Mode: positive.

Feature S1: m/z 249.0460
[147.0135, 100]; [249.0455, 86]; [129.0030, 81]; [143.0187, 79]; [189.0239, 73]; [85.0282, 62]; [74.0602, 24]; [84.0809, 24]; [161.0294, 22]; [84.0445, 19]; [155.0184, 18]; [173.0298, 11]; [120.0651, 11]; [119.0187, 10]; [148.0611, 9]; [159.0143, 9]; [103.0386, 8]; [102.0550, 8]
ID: Mass differences fit C2H4O2 to 189.0239. Small ions: 103.0386 C4H7O3+. It comes off at 0.3 min.

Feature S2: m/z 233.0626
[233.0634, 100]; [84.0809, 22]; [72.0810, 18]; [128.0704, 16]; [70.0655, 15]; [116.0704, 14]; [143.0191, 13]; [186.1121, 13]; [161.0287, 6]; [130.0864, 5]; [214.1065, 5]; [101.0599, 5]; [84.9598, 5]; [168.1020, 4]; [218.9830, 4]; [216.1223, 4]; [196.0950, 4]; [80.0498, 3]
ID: Small ions: 128.0704 C6H10NO2+, 101.0599 C5H9O2+. It comes off at 0.3 min.

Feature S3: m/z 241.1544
[241.1540, 100] [C12H21N2O3+ (precursor)]; [224.0901, 15]; [84.0808, 12] [C5H10N+ loss of C7H11NO3]; [72.0808, 6] [C4H10N+ loss of C8H11NO3]; [82.0649, 6] [C5H8N+ loss of C7H13NO3]; [70.0653, 6] [C4H8N+ loss of C8H13NO3]; [152.0697, 6] [C8H10NO2+ loss of C4H11NO]; [84.0443, 4] [C4H6NO+ loss of C8H15NO2]; [140.0334, 3] [C6H6NO3+ loss of C6H15N]; [101.0593, 3] [C5H9O2+ loss of C7H12N2O]; [126.0547, 3] [C6H8NO2+ loss of C6H13NO]; [152.0814, 3]; [223.1063, 3]; [58.0656, 2] [C3H8N+ loss of C9H13NO3]; [110.0598, 2] [C6H8NO+ loss of C6H13NO2]; [96.0443, 2] [C5H6NO+ loss of C7H15NO2]; [124.0390, 2] [C6H6NO2+ loss of C6H15NO]; [95.0598, 2] [C5H7N2+ loss of C7H14O3]
ID: Ion formula probably C12H21N2O3+. This scan alone may not settle the call. It comes off at 0.4 min.

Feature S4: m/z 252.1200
[252.1221, 100] [C13H18NO4+ (precursor)]; [152.0705, 57] [C8H10NO2+ loss of C5H8O2]; [101.0595, 34] [C5H9O2+ loss of C8H9NO2]; [55.0546, 21] [C4H7+ loss of C9H11NO4]; [72.0811, 17] [C4H10N+ loss of C9H8O4]; [84.0810, 15] [C5H10N+ loss of C8H8O4]; [207.0770, 14]; [161.0708, 14]; [172.0392, 14] [C10H6NO2+ loss of C3H12O2]; [70.0654, 11] [C4H8N+ loss of C9H10O4]; [83.0492, 5] [C5H7O+ loss of C8H11NO3]; [137.0456, 5]; [151.0868, 5]; [235.1082, 5]; [110.0713, 4]; [59.0496, 4] [C3H7O+ loss of C10H11NO3]; [144.0442, 3]; [118.0657, 3] [C8H8N+ loss of C5H10O4]
ID: Likely formula C13H17NO4 ([M+H]+, ion C13H18NO4+). It comes off at 0.4 min.

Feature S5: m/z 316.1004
[316.1012, 100] [C11H19NNaO8+ (precursor)]; [84.0809, 40] [C5H10N+]; [70.0654, 32] [C4H8N+]; [244.0801, 24]; [226.0692, 24] [C8H13NNaO5+ loss of C3H6O3]; [179.0347, 22] [C9H7O4+ loss of C2H12NNaO4]; [121.0287, 20] [C7H5O2+ loss of C4H14NNaO6]; [196.0608, 18] [C9H10NO4+ loss of C2H9NaO4]; [129.1024, 11]; [151.0396, 11] [C8H7O3+ loss of C3H12NNaO5]; [110.0598, 10] [C6H8NO+]; [114.0665, 9]; [150.0558, 9] [C8H8NO2+ loss of C3H11NaO6]; [60.0446, 8] [C2H6NO+]; [167.0343, 8] [C8H7O4+ loss of C3H12NNaO4]; [85.0287, 7] [C4H5O2+]; [116.0704, 7] [C5H10NO2+]; [169.1330, 7]
ID: [M+Na]+ of C11H19NO8; a weak lead is N-Acetylmuramic Acid, CC(=O)NC1C(O)OC(CO)C(O)C1OC(C)C(=O)O or something close to it. It comes off at 0.4 min.
Ranked candidates for C11H19NO8 [M+Na]+: N-Acetylmuramic Acid, CC(=O)NC1C(O)OC(CO)C(O)C1OC(C)C(=O)O: 50% | none of these: 50%

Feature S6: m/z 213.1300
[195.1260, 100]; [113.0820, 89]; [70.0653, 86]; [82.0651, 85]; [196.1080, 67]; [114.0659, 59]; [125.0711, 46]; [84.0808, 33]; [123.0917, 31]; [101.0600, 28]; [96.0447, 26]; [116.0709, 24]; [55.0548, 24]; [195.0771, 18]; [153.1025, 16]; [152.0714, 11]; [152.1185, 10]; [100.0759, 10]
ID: Small ions: 55.0548 C4H7+. It comes off at 0.4 min.

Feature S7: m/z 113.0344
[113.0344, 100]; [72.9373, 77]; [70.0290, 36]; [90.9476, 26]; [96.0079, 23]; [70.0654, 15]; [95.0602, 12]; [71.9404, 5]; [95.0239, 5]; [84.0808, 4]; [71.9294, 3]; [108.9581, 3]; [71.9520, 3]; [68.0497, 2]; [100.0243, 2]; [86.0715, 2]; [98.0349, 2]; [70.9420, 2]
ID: Likely Uracil, O=c1cc[nH]c(=O)[nH]1 (C4H4N2O2, [M+H]+). It comes off at 0.3 min.

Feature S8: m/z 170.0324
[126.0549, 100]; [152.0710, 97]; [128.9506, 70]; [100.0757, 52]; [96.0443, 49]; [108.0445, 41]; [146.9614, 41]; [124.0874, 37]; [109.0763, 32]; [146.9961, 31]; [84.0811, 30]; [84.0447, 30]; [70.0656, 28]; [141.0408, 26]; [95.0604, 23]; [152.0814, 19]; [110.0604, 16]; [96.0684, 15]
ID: Reads as inorganic or metal-containing ion. This scan alone may not settle the call. It comes off at 0.3 min.

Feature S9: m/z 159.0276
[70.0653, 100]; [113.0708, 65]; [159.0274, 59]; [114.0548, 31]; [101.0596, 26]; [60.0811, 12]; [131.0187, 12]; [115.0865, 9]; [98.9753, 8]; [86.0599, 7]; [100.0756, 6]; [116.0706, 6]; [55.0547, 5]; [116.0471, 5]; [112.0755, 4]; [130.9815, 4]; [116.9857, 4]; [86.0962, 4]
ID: Small ions: 55.0547 C4H7+. It comes off at 0.3 min.

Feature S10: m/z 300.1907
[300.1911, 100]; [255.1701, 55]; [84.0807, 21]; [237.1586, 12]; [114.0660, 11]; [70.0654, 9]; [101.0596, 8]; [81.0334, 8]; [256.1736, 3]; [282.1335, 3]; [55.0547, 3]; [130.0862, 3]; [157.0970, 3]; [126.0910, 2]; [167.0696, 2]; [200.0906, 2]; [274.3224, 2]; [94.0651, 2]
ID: Mass differences fit CH3NO to 255.1701. Small ions: 130.0862 C6H12NO2+, 114.0660 C4H8N3O+, 101.0596 C5H9O2+, 84.0807 C5H10N+, 81.0334 C5H5O+, 70.0654 C4H8N+, 55.0547 C4H7+. Possible markers: 84.0807 (lysine or pipecolate immonium), 70.0654 (proline immonium). Ranked ion formulas (unconfirmed): C14H26N3O4+, score 0.23. It comes off at 0.4 min.

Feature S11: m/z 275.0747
[159.0277, 100] [C5H4N4NaO+ loss of C5H8O3]; [116.1069, 26]; [84.0806, 26] [C5H10N+ loss of C5H2N3NaO4]; [133.1332, 17]; [72.0810, 17] [C4H10N+]; [112.9997, 15]; [70.0653, 13] [C4H8N+]; [112.0755, 11] [C6H10NO+ loss of C4H2N3NaO3]; [98.0964, 7]; [275.0732, 6] [C10H12N4NaO4+ (precursor)]; [130.0863, 6]; [138.0550, 6] [C7H8NO2+ loss of C3H4N3NaO2]; [114.0913, 5]; [174.1024, 5]; [157.0489, 4]; [114.0669, 3]; [139.0385, 3]; [142.0855, 3]
ID: Tentatively Deoxyinosine, O=c1[nH]cnc2c1ncn2C1CC(O)C(CO)O1 (C10H12N4O4, [M+Na]+). It comes off at 0.4 min.
Ranked candidates for C10H12N4O4 [M+Na]+: Deoxyinosine, O=c1[nH]cnc2c1ncn2C1CC(O)C(CO)O1: 58% | none of these: 42%

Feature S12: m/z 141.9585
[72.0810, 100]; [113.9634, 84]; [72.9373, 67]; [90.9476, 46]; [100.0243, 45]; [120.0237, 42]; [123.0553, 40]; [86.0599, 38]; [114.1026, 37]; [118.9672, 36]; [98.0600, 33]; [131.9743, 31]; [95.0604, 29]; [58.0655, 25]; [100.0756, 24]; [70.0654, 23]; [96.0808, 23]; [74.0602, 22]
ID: Likely iron adduct ion: FeC3H4NO2+. This scan alone may not settle the call. It comes off at 0.4 min.

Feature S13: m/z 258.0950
[258.0945, 100] [C9H17NNaO6+ (precursor)]; [104.1069, 40] [C5H14NO+ loss of C4H3NaO5]; [96.0443, 17] [C5H6NO+ loss of C4H11NaO5]; [84.0808, 10] [C5H10N+ loss of C4H7NaO6]; [86.0963, 4] [C5H12N+ loss of C4H5NaO6]; [140.0677, 4] [C5H11NNaO2+ loss of C4H6O4]; [240.0860, 4]; [84.0442, 4] [C4H6NO+ loss of C5H11NaO5]; [124.9993, 4]; [212.1176, 4]; [70.0654, 4] [C4H8N+ loss of C5H9NaO6]; [129.1019, 4]; [185.1070, 3]; [114.0660, 2]; [213.1235, 2]; [83.0605, 2]; [95.0601, 2]; [166.0610, 2]
ID: Ion formula probably C9H17NNaO6+. This ion alone may not settle the call. It comes off at 0.4 min.

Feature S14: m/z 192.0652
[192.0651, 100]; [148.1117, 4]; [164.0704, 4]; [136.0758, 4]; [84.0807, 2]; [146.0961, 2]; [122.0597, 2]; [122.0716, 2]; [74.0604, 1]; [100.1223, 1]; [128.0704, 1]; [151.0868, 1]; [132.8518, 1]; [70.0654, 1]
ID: Ion formula C10H10NO3+; adduct and structure open. It comes off at 0.4 min.

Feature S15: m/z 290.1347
[290.1350, 100] [C11H20N3O6+ (precursor)]; [159.0276, 27] [C4H5N3O4+•]; [174.0388, 23] [C6H8NO5+ loss of C5H12N2O]; [84.0809, 21] [C5H10N+]; [70.0653, 18] [C4H8N+]; [175.0022, 9]; [146.0926, 9] [C5H12N3O2+ loss of C6H8O4]; [200.1028, 8] [C8H14N3O3+ loss of C3H6O3]; [130.0860, 8] [C6H12NO2+ loss of C5H8N2O4]; [81.0335, 7] [C5H5O+]; [128.0702, 6] [C6H10NO2+ loss of C5H10N2O4]; [87.0438, 5] [C4H7O2+]; [154.0860, 5] [C8H12NO2+ loss of C3H8N2O4]; [121.0285, 5] [C7H5O2+ loss of C4H15N3O4]; [82.0651, 4] [C5H8N+]; [225.2217, 4]; [82.0701, 4]; [83.9348, 4]
ID: Ion formula probably C11H20N3O6+. This scan alone may not settle the call. It comes off at 0.4 min.

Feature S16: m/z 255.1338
[255.1346, 100] [C12H19N2O4+ (precursor)]; [84.0806, 43] [C5H10N+ loss of C7H9NO4]; [195.1129, 28] [C10H15N2O2+ loss of C2H4O2]; [70.0654, 25] [C4H8N+ loss of C8H11NO4]; [130.0860, 24] [C6H12NO2+ loss of C6H7NO2]; [140.0818, 14]; [155.0808, 14] [C7H11N2O2+ loss of C5H8O2]; [114.0661, 14]; [126.0549, 13] [C6H8NO2+ loss of C6H11NO2]; [101.0596, 10] [C5H9O2+ loss of C7H10N2O2]; [238.0699, 9]; [208.0608, 9]; [110.0707, 9]; [168.0656, 8] [C8H10NO3+ loss of C4H9NO]; [110.0603, 8] [C6H8NO+ loss of C6H11NO3]; [55.0545, 8] [C4H7+]; [210.0747, 8]; [123.0910, 7] [C7H11N2+ loss of C5H8O4]
ID: Likely formula C12H18N2O4 ([M+H]+, ion C12H19N2O4+). This scan alone may not settle the call. It comes off at 0.4 min.
Ranked candidates for C12H18N2O4 [M+H]+: Pyridosine, Cc1cc(=O)c(O)cn1CCCCC(N)C(=O)O: 23% | none of these: 77%

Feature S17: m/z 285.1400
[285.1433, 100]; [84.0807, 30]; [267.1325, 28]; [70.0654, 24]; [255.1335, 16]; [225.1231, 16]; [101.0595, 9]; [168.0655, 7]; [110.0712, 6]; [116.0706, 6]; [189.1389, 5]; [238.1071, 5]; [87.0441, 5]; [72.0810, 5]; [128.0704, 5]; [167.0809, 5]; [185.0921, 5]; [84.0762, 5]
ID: Small ions: 128.0704 C6H10NO2+, 101.0595 C5H9O2+, 84.0807 C5H10N+, 72.0810 C4H10N+, 70.0654 C4H8N+. Possible markers: 84.0807 (lysine or pipecolate immonium), 70.0654 (proline immonium). It comes off at 0.4 min.

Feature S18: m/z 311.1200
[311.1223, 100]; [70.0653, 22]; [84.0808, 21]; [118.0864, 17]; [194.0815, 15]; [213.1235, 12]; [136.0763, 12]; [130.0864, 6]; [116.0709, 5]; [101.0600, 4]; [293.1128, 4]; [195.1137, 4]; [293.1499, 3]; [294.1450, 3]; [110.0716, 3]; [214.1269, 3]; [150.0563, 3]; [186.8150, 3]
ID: Small ions: 136.0763 C8H10NO+, 130.0864 C6H12NO2+, 118.0864 C5H12NO2+, 116.0709 C5H10NO2+, 101.0600 C5H9O2+, 84.0808 C5H10N+, 70.0653 C4H8N+. Possible markers: 136.0763 (tyrosine immonium), 84.0808 (lysine or pipecolate immonium), 70.0653 (proline immonium). It comes off at 0.4 min.

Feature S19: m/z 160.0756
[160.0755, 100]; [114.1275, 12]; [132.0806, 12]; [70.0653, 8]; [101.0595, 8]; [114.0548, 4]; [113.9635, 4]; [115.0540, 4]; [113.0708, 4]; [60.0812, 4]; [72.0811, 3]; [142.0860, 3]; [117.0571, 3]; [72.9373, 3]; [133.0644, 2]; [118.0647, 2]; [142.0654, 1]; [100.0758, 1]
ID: Likely formula C10H9NO ([M+H]+, ion C10H10NO+). It comes off at 0.4 min.

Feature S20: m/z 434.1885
[434.1884, 100] [C17H32N5O4S2+ (precursor)]; [169.0970, 39] [C8H13N2O2+]; [201.0692, 24]; [72.0810, 21] [C4H10N+]; [127.0865, 17] [C6H11N2O+]; [323.1561, 13] [C12H27N4O2S2+ loss of C5H5NO2]; [70.0654, 8] [C4H8N+]; [112.1117, 7] [C7H14N+]; [306.1286, 7]; [84.0807, 6] [C5H10N+]; [159.0583, 6] [C6H11N2OS+]; [112.0390, 5] [C5H6NO2+]; [416.1761, 5] [C17H30N5O3S2+ loss of H2O]; [235.0564, 5]; [240.1705, 5] [C12H22N3O2+ loss of C5H10N2O2S2]; [257.1967, 4] [C12H25N4O2+ loss of C5H7NO2S2]; [183.1124, 4] [C9H15N2O2+]; [272.1435, 4]
ID: Likely formula C17H31N5O4S2 ([M+H]+, ion C17H32N5O4S2+). Likely class: Carboxylic acids and derivatives. It comes off at 0.4 min.

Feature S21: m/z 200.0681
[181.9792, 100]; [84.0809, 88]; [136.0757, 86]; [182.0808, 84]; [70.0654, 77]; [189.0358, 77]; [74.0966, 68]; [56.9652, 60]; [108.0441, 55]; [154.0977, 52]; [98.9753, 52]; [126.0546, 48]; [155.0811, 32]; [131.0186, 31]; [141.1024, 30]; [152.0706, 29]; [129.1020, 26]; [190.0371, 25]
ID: Ion formula C7H15KNO3+; adduct and structure open. This ion alone may not settle the call. It comes off at 0.3 min.

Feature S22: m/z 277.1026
[84.0808, 100] [C5H10N+ loss of C5H7NO7]; [84.0444, 79] [C4H6NO+ loss of C6H11NO6]; [130.0502, 56] [C5H8NO3+ loss of C5H9NO4]; [148.0605, 50] [C5H10NO4+ loss of C5H7NO3]; [163.0610, 45]; [277.1016, 44] [C10H17N2O7+ (precursor)]; [102.0550, 30] [C4H8NO2+ loss of C6H9NO5]; [130.0862, 26] [C6H12NO2+ loss of C4H5NO5]; [161.0922, 20] [C6H13N2O3+ loss of C4H4O4]; [231.1343, 20]; [213.1232, 19]; [138.0549, 19] [C7H8NO2+ loss of C3H9NO5]; [258.1336, 11]; [70.0654, 9] [C4H8N+]; [126.0551, 9] [C6H8NO2+ loss of C4H9NO5]; [97.0285, 8] [C5H5O2+ loss of C5H12N2O5]; [128.0704, 8] [C6H10NO2+ loss of C4H7NO5]; [259.1303, 8]
ID: Tentatively .gamma.-Glutamyl-L-glutamic Acid, NC(CCC(=O)NC(CCC(=O)O)C(=O)O)C(=O)O (C10H16N2O7, [M+H]+). Likely class: Carboxylic acids and derivatives. It comes off at 0.3 min.
Ranked candidates for C10H16N2O7 [M+H]+: .gamma.-Glutamyl-L-glutamic Acid, NC(CCC(=O)NC(CCC(=O)O)C(=O)O)C(=O)O: 53% | Glu-glu, NC(CCC(=O)O)C(=O)NC(CCC(=O)O)C(=O)O: 9% | none of these: 38%

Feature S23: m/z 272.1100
[272.1090, 100] [C10H19NNaO6+ (precursor)]; [152.0706, 46] [C8H10NO2+ loss of C2H9NaO4]; [70.0653, 24] [C4H8N+]; [84.0808, 23] [C5H10N+ loss of C5H9NaO6]; [128.0707, 9] [C6H10NO2+ loss of C4H9NaO4]; [114.0665, 9]; [153.0740, 8]; [155.0808, 7]; [110.0599, 7] [C6H8NO+ loss of C4H11NaO5]; [212.1045, 6]; [219.0766, 5]; [150.0543, 5] [C8H8NO2+ loss of C2H11NaO4]; [166.0734, 5]; [176.0943, 5]; [100.0757, 4] [C5H10NO+ loss of C5H9NaO5]; [134.0596, 4] [C8H8NO+ loss of C2H11NaO5]; [175.1193, 4]; [72.0809, 4] [C4H10N+]
ID: Ion formula probably C10H19NNaO6+. This ion alone may not settle the call. It comes off at 0.4 min.

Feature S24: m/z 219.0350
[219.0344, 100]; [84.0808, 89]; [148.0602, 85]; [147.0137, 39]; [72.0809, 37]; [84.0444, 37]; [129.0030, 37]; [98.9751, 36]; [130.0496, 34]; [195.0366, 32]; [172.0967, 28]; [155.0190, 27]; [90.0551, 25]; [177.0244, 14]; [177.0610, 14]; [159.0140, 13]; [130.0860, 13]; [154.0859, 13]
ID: Mass differences fit C2H2O to 177.0244, C2H4O2 to 159.0140, CH2O2 + H2O to 155.0190. It comes off at 0.3 min.

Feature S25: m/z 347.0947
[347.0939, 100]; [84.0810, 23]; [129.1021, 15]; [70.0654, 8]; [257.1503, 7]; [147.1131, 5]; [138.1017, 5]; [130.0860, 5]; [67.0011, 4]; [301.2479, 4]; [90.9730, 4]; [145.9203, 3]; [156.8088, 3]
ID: Small ions: 130.0860 C6H12NO2+, 129.1021 C6H13N2O+, 84.0810 C5H10N+, 70.0654 C4H8N+. Possible markers: 84.0810 (lysine or pipecolate immonium), 70.0654 (proline immonium). It comes off at 0.3 min.

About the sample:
Organism: Rattus
Instrument: Q Exactive
Preparation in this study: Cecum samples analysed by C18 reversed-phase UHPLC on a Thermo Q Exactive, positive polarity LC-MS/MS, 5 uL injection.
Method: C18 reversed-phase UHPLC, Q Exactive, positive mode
Material: cecum
Title: SEED - Rat Cecum
